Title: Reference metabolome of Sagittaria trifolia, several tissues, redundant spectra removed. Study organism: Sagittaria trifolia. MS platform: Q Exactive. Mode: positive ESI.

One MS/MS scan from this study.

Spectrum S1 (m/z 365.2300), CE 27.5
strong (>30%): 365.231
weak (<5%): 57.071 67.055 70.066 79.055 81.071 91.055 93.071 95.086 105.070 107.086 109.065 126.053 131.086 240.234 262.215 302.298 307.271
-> By mass alone: 131.086 C10H11+, 109.065 C7H9O+, 107.086 C8H11+, 105.070 C8H9+, 93.071 C7H9+, 79.055 C6H7+.
